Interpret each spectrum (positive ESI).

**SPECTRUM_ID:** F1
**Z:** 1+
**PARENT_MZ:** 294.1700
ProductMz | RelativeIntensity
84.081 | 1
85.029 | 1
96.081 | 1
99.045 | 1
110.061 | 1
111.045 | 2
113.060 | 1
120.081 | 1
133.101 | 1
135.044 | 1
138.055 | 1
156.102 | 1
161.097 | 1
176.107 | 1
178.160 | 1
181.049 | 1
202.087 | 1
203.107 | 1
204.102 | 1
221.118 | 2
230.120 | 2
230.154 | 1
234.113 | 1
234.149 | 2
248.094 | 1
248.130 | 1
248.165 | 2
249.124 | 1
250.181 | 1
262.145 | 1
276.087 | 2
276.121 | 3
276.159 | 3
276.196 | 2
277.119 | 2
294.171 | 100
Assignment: Ion formula C16H24NO4+; adduct and structure open. Retention 0.7 min.
Fragment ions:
- 84.081 = C5H10N+
- 85.029 = C4H5O2+
- 96.081 = C6H10N+
- 99.045 = C5H7O2+
- 110.061 = C6H8NO+
- 111.045 = C6H7O2+
- 113.060 = C6H9O2+
- 120.081 = C8H10N+
- 135.044 = C8H7O2+
- 138.055 = C7H8NO2+
- 156.102 = C8H14NO2+
- 161.097 = C11H13O+
- 176.107 = C11H14NO+
- 178.160 = C12H20N+
- 181.049 = C9H9O4+
- 203.107 = C13H15O2+ loss of C3H9NO2
- 204.102 = C12H14NO2+ loss of C4H10O2
- 221.118 = C13H17O3+ loss of C3H7NO
- 230.154 = C15H20NO+ loss of CH2O2 + H2O
- 234.113 = C13H16NO3+ loss of C3H8O
- 234.149 = C14H20NO2+ loss of C2H4O2
- 248.130 = C14H18NO3+ loss of C2H6O
- 248.165 = C15H22NO2+ loss of CH2O2
- 250.181 = C15H24NO2+ loss of CO2
- 262.145 = C15H20NO3+ loss of CH4O
- 276.159 = C16H22NO3+ loss of H2O
- 294.171 = C16H24NO4+ precursor

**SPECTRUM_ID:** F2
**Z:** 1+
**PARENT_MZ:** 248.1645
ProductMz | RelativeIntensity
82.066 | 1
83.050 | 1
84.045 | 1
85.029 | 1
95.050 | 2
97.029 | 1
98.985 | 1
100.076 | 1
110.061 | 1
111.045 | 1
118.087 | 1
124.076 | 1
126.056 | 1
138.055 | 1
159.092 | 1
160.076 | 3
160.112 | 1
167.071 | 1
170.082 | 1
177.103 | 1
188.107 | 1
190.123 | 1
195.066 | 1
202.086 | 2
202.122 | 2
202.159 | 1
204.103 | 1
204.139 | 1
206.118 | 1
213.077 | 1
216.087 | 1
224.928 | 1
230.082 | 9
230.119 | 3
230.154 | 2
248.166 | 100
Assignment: Best ion formula, uncertain: C15H22NO2+. Retention 0.7 min.

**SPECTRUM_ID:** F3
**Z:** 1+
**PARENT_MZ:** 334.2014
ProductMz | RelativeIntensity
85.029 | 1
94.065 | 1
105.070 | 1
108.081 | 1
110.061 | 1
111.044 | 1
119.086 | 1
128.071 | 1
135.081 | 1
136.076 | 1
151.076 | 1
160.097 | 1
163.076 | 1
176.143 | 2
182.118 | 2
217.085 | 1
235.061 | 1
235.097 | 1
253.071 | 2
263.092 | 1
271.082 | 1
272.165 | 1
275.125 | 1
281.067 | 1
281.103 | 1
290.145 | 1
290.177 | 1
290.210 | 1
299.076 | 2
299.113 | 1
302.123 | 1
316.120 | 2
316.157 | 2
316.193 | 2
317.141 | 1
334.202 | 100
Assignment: Best ion formula, uncertain: C19H28NO4+. Retention 0.7 min.

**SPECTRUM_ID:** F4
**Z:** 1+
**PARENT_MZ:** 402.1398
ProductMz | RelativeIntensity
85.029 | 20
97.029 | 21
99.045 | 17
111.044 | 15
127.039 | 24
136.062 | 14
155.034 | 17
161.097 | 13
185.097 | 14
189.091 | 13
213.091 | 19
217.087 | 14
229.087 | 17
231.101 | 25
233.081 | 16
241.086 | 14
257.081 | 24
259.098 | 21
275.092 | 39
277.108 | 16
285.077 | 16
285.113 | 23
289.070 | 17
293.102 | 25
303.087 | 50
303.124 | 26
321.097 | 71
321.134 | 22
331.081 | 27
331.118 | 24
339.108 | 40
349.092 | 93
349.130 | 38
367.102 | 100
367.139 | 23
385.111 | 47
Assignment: Ion C17H24NO10+, likely [M+NH4]+ of C17H20O10; structure open. Retention 0.7 min.
Fragment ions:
- 85.029 = C4H5O2+
- 97.029 = C5H5O2+
- 99.045 = C5H7O2+
- 111.044 = C6H7O2+
- 127.039 = C6H7O3+
- 155.034 = C7H7O4+
- 161.097 = C11H13O+
- 185.097 = C13H13O+
- 189.091 = C12H13O2+
- 213.091 = C14H13O2+
- 217.087 = C13H13O3+
- 229.087 = C14H13O3+
- 233.081 = C13H13O4+
- 241.086 = C15H13O3+
- 257.081 = C15H13O4+
- 259.098 = C15H15O4+
- 275.092 = C15H15O5+
- 277.108 = C15H17O5+
- 285.077 = C16H13O5+
- 289.070 = C15H13O6+
- 293.102 = C15H17O6+
- 303.087 = C16H15O6+ loss of CH9NO4
- 321.097 = C16H17O7+ loss of CH7NO3
- 331.081 = C17H15O7+ loss of H9NO3
- 339.108 = C16H19O8+ loss of CH5NO2
- 349.092 = C17H17O8+ loss of 2 H2O + NH3

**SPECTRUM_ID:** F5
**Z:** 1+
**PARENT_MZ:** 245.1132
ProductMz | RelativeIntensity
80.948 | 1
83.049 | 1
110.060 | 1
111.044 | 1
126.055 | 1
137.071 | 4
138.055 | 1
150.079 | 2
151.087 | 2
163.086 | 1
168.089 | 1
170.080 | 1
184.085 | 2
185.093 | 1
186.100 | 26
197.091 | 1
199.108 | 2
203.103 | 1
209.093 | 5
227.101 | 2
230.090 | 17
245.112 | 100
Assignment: [M+H]+ of C10H16N2O5, probably Palythine, COC1=C(NCC(=O)O)CC(O)(CO)CC1=N. Likely class: Carboxylic acids and derivatives. Retention 0.7 min.
Fragment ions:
- 110.060 = C6H8NO+
- 126.055 = C6H8NO2+
- 137.071 = C7H9N2O+
- 138.055 = C7H8NO2+
- 151.087 = C8H11N2O+ loss of C2H6O4
- 185.093 = C8H13N2O3+ from *NC1=C(OC)C(=N)CC(O)(CO)C1
- 199.108 = C9H15N2O3+ loss of CH2O2
- 209.093 = C10H13N2O3+ loss of 2 H2O
- 230.090 = C9H14N2O5+•
- 245.112 = C10H17N2O5+ precursor
Ranked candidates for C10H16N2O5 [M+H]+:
- 0.78 Palythine, COC1=C(NCC(=O)O)CC(O)(CO)CC1=N
- 0.22 none of these

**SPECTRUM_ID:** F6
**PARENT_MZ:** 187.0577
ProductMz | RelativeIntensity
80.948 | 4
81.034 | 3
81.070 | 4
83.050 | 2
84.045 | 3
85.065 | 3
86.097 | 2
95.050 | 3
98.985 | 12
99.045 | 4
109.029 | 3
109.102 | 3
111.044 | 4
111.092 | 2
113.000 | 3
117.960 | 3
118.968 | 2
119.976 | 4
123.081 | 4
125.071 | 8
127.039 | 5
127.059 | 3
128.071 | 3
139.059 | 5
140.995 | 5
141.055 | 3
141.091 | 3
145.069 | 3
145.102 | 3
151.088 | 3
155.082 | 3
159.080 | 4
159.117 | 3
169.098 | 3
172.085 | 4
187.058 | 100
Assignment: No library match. Formula: undetermined. Fragments with one fitting formula: 85.065 C5H9O+. Retention 0.7 min.

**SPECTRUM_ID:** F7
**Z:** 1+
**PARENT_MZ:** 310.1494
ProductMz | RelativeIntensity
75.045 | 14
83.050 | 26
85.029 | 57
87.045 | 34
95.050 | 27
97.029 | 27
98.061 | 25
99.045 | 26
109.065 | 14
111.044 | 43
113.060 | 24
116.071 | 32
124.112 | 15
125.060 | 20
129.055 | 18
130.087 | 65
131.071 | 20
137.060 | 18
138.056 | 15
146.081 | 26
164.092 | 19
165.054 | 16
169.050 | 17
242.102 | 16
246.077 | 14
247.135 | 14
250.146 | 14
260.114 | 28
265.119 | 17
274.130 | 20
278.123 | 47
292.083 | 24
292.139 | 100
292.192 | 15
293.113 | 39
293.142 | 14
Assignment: Ion C12H24NO8+, likely [M+H]+ of C12H23NO8; structure open. Retention 0.8 min.
Fragment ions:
- 75.045 = C3H7O2+
- 83.050 = C5H7O+
- 85.029 = C4H5O2+
- 87.045 = C4H7O2+
- 95.050 = C6H7O+
- 97.029 = C5H5O2+
- 98.061 = C5H8NO+
- 99.045 = C5H7O2+
- 109.065 = C7H9O+
- 111.044 = C6H7O2+
- 113.060 = C6H9O2+
- 116.071 = C5H10NO2+
- 124.112 = C8H14N+
- 125.060 = C7H9O2+
- 129.055 = C6H9O3+
- 130.087 = C6H12NO2+
- 131.071 = C6H11O3+
- 137.060 = C8H9O2+
- 138.056 = C7H8NO2+
- 146.081 = C6H12NO3+
- 164.092 = C6H14NO4+
- 165.054 = C9H9O3+
- 169.050 = C8H9O4+
- 242.102 = C11H16NO5+ loss of CH8O3
- 260.114 = C11H18NO6+ loss of CH6O2
- 292.139 = C12H22NO7+ loss of H2O

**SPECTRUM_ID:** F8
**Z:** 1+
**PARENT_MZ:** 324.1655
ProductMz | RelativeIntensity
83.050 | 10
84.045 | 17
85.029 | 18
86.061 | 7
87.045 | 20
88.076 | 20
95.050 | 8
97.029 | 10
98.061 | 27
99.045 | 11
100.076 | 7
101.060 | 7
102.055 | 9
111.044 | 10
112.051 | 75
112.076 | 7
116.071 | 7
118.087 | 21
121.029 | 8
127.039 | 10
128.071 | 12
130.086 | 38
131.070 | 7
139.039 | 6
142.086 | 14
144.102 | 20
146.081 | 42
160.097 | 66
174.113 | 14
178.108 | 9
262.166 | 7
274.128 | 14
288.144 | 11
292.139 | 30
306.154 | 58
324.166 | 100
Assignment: Ion C13H26NO8+, likely [M+H]+ of C13H25NO8; structure open. Retention 0.8 min.
Fragment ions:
- 83.050 = C5H7O+
- 84.045 = C4H6NO+
- 85.029 = C4H5O2+
- 86.061 = C4H8NO+
- 87.045 = C4H7O2+
- 88.076 = C4H10NO+
- 95.050 = C6H7O+
- 97.029 = C5H5O2+
- 98.061 = C5H8NO+
- 99.045 = C5H7O2+
- 100.076 = C5H10NO+
- 101.060 = C5H9O2+
- 102.055 = C4H8NO2+
- 111.044 = C6H7O2+
- 112.076 = C6H10NO+
- 116.071 = C5H10NO2+
- 118.087 = C5H12NO2+
- 121.029 = C7H5O2+
- 127.039 = C6H7O3+
- 128.071 = C6H10NO2+
- 130.086 = C6H12NO2+
- 131.070 = C6H11O3+
- 139.039 = C7H7O3+
- 142.086 = C7H12NO2+
- 144.102 = C7H14NO2+
- 146.081 = C6H12NO3+
- 160.097 = C7H14NO3+
- 174.113 = C8H16NO3+
- 178.108 = C7H16NO4+
- 262.166 = C12H24NO5+ loss of CH2O3
- 288.144 = C13H22NO6+ loss of 2 H2O
- 292.139 = C12H22NO7+ loss of CH4O
- 324.166 = C13H26NO8+ precursor

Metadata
Source given for the study: environmental samples
Mass spectrometer: Q Exactive
Preparation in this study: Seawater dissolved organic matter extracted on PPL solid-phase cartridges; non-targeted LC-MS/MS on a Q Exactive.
Extract: PPL solid-phase extraction
Material: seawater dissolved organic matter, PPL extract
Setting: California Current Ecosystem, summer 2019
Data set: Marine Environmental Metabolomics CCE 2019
